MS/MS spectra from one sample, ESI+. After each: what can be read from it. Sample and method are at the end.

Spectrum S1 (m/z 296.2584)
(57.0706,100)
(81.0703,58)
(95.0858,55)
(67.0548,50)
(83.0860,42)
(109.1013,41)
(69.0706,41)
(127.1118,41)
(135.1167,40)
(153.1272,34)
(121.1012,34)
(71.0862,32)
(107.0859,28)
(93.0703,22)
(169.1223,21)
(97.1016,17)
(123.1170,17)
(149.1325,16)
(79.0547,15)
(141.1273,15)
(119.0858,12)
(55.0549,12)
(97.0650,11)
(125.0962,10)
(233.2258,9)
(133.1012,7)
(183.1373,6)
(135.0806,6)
Low-mass fragments fit 169.1223 C10H17O2+, 153.1272 C10H17O+, 149.1325 C11H17+, 141.1273 C9H17O+, 135.1167 C10H15+, 127.1118 C8H15O+, 125.0962 C8H13O+, 123.1170 C9H15+, 121.1012 C9H13+, 109.1013 C8H13+, 107.0859 C8H11+, 97.1016 C7H13+, 97.0650 C6H9O+, 95.0858 C7H11+, 93.0703 C7H9+, 83.0860 C6H11+, 81.0703 C6H9+, 79.0547 C6H7+. Retention time: 10.3 min.

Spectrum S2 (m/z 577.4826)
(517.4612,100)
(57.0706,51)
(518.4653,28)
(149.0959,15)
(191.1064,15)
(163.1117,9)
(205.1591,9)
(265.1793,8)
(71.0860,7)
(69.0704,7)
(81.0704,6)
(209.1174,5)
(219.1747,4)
Low-mass fragments fit 163.1117 C11H15O+, 149.0959 C10H13O+, 81.0704 C6H9+, 71.0860 C5H11+, 69.0704 C5H9+. Retention time: 10.5 min.

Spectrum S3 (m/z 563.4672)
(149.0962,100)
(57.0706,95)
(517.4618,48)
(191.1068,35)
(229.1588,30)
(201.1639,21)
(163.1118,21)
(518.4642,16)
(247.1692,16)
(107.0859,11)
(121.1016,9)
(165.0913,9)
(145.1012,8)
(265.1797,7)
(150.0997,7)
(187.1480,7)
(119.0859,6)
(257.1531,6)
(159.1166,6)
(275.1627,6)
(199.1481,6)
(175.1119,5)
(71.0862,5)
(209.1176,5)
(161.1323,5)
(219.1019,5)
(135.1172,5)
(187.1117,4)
Low-mass fragments fit 165.0913 C10H13O2+, 163.1118 C11H15O+, 149.0962 C10H13O+, 145.1012 C11H13+, 121.1016 C9H13+, 119.0859 C9H11+, 107.0859 C8H11+. Retention time: 10.5 min.

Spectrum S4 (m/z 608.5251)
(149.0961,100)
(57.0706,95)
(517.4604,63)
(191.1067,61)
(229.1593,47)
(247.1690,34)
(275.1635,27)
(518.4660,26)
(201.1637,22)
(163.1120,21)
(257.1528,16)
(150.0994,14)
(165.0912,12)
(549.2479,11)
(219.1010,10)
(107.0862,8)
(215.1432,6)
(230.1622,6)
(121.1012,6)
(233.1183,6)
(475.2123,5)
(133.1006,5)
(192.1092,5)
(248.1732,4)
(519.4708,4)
Low-mass fragments fit 163.1120 C11H15O+, 149.0961 C10H13O+, 121.1012 C9H13+. Retention time: 10.5 min.

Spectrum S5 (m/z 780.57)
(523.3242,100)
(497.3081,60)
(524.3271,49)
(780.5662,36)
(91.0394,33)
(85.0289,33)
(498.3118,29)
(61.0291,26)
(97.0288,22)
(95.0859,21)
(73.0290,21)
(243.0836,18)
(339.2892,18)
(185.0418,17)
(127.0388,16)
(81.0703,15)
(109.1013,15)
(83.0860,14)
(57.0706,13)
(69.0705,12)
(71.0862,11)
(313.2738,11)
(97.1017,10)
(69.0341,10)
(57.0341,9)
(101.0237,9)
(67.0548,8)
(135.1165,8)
Low-mass fragments fit 127.0388 C6H7O3+, 109.1013 C8H13+, 101.0237 C4H5O3+, 97.1017 C7H13+, 97.0288 C5H5O2+, 95.0859 C7H11+, 91.0394 C3H7O3+, 85.0289 C4H5O2+, 83.0860 C6H11+, 81.0703 C6H9+, 73.0290 C3H5O2+, 67.0548 C5H7+, 57.0341 C3H5O+. Retention time: 10.6 min.

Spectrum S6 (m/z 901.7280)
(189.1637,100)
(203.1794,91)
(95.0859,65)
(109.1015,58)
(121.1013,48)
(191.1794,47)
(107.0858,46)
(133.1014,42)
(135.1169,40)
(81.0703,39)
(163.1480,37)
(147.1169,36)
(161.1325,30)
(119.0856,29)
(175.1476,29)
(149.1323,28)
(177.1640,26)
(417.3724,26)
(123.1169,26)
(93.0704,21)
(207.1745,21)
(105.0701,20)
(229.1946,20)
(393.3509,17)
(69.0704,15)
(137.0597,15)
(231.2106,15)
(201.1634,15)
Low-mass fragments fit 163.1480 C12H19+, 161.1325 C12H17+, 147.1169 C11H15+, 135.1169 C10H15+, 133.1014 C10H13+, 123.1169 C9H15+, 121.1013 C9H13+, 119.0856 C9H11+, 109.1015 C8H13+, 107.0858 C8H11+, 105.0701 C8H9+, 95.0859 C7H11+, 93.0704 C7H9+, 81.0703 C6H9+, 69.0704 C5H9+. Retention time: 10.8 min.

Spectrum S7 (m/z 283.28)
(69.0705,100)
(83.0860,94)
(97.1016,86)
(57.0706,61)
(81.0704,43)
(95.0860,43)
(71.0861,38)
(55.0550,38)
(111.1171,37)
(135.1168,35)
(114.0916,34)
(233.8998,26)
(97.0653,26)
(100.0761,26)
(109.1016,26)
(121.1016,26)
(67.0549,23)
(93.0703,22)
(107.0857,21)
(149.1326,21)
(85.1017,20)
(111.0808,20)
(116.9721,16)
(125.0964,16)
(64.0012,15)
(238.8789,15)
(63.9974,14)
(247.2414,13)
Low-mass fragments fit 83.0860 C6H11+, 81.0704 C6H9+, 71.0861 C5H11+. Retention time: 11.0 min.

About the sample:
Organism or sample type: Euphorbiaceae
Acquired on: Q-Exactive Plus
Preparation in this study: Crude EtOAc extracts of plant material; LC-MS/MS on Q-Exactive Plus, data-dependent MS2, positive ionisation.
Sample: material: plant crude extract; setting: New Caledonia; method: Q-Exactive Plus, ddMS2, positive mode; extract: ethyl acetate
Data set: New Caledonian Euphorbiaceae part2
MassIVE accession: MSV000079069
